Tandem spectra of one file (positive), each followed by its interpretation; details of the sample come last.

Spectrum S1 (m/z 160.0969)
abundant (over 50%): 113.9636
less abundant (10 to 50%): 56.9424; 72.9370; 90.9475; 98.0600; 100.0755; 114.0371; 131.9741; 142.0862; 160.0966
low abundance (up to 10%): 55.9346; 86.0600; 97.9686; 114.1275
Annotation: C7H14NO3+; most likely C7H13NO3 as [M+H]+. No structure assigned. Some main peaks are unassigned, so the spectrum may be mixed. RT 1.6 min.

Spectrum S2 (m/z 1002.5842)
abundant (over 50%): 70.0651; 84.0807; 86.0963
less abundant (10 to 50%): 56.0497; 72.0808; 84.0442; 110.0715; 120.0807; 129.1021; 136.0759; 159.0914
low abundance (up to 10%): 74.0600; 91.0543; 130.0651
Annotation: By mass alone: 159.0914 C10H11N2+, 136.0759 C8H10NO+, 130.0651 C9H8N+, 129.1021 C6H13N2O+, 120.0807 C8H10N+, 91.0543 C7H7+, 86.0963 C5H12N+, 84.0807 C5H10N+, 84.0442 C4H6NO+, 74.0600 C3H8NO+, 72.0808 C4H10N+, 70.0651 C4H8N+, 56.0497 C3H6N+. Often a marker: 136.0759 (tyrosine immonium), 120.0807 (phenylalanine immonium), 86.0963 (leucine or isoleucine immonium); isomers are possible. No formula scored well. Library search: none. RT 5.0 min.

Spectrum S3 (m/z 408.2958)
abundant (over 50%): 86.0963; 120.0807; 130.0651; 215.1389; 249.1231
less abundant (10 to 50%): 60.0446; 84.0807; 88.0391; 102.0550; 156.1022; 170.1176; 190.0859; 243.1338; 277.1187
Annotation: By mass alone: 170.1176 C9H16NO2+, 156.1022 C8H14NO2+, 130.0651 C9H8N+, 120.0807 C8H10N+, 102.0550 C4H8NO2+, 88.0391 C3H6NO2+, 86.0963 C5H12N+, 84.0807 C5H10N+, 60.0446 C2H6NO+. Often a marker: 130.0651 (indole methylene), 120.0807 (phenylalanine immonium), 86.0963 (leucine or isoleucine immonium); isomers are possible. No formula scored well. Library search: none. RT 4.3 min.

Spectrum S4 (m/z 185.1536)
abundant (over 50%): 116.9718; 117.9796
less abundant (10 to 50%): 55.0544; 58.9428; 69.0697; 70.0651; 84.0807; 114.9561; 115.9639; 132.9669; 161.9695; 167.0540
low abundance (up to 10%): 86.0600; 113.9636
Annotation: Likely inorganic or metal-containing ion. Confidence 0.80. RT 1.0 min.

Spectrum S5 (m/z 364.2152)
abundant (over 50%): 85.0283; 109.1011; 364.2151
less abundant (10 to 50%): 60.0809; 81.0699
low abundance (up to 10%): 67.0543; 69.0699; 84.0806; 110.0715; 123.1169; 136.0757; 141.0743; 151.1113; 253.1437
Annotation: By mass alone: 136.0757 C8H10NO+, 123.1169 C9H15+, 109.1011 C8H13+, 85.0283 C4H5O2+, 84.0806 C5H10N+, 81.0699 C6H9+, 69.0699 C5H9+, 67.0543 C5H7+, 60.0809 C3H10N+. Often a marker: 85.0283 (the acylcarnitine marker); isomers are possible. Tentative formulas, best first: C17H34NO5S+, score 0.46. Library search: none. RT 4.2 min.

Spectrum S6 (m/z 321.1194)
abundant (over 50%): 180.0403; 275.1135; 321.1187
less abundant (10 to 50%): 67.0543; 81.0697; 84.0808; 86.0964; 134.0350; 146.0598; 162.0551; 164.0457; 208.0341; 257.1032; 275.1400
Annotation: C14H17N4O5+; most likely C14H16N4O5 as [M+H]+. No structure assigned. Likely class: Carboxylic acids and derivatives. Confidence 0.84. RT 4.4 min.
Assigned peaks: 321.1187 C14H17N4O5+ (precursor); 275.1135 C13H15N4O3+ (loss of CH2O2); 257.1032 C13H13N4O2+ (loss of CH2O2 + H2O); 208.0341 C8H6N3O4+ (loss of C6H11NO); 180.0403 C7H6N3O3+ (loss of C7H11NO2); 164.0457 C7H6N3O2+ (loss of C7H11NO3); 162.0551 C9H8NO2+ (loss of C5H9N3O3); 146.0598 C9H8NO+ (loss of C5H9N3O4); 134.0350 C6H4N3O+ (loss of C8H13NO4); 86.0964 C5H12N+; 84.0808 C5H10N+; 81.0697 C6H9+; 67.0543 C5H7+

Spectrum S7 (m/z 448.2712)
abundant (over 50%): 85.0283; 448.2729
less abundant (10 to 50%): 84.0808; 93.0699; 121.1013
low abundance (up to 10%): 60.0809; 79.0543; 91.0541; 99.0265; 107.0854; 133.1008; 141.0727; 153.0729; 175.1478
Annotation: By mass alone: 133.1008 C10H13+, 121.1013 C9H13+, 107.0854 C8H11+, 93.0699 C7H9+, 91.0541 C7H7+, 85.0283 C4H5O2+, 84.0808 C5H10N+, 79.0543 C6H7+, 60.0809 C3H10N+. Often a marker: 85.0283 (the acylcarnitine marker), 84.0808 (lysine or pipecolate immonium); isomers are possible. Tentative formulas, best first: C22H42NO6S+, score 0.23. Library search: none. RT 4.5 min.

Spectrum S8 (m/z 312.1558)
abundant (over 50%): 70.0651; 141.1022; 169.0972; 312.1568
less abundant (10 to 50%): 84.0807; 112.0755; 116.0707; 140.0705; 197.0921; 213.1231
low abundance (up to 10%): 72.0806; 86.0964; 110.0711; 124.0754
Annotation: C14H22N3O5+; most likely C14H21N3O5 as [M+H]+. No structure assigned. Confidence 0.84. RT 3.2 min.
Assigned peaks: 312.1568 C14H22N3O5+ (precursor); 213.1231 C10H17N2O3+ (loss of C4H5NO2); 197.0921 C9H13N2O3+ (loss of C5H9NO2); 169.0972 C8H13N2O2+ (loss of C6H9NO3); 141.1022 C7H13N2O+ (loss of C7H9NO4); 140.0705 C7H10NO2+ (loss of C7H12N2O3); 124.0754 C7H10NO+ (loss of C7H12N2O4); 116.0707 C5H10NO2+ (loss of C9H12N2O3); 112.0755 C6H10NO+; 110.0711 C5H8N3+; 86.0964 C5H12N+; 84.0807 C5H10N+; 72.0806 C4H10N+; 70.0651 C4H8N+

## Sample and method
Organism or sample type: Mus musculus
MS platform: Q Exactive
Study design: Fecal metabolomes of mice made hyperglycemic with streptozotocin or given a sham vehicle, then treated with antibiotic. The study asks how hyperglycemia affects gut metabolome resilience to antibiotic treatment.
Method: Q Exactive
Material: feces
Strain: C57BL/6J
Project: Hyperglycemic Gut Antibiotic Resilience
Tags: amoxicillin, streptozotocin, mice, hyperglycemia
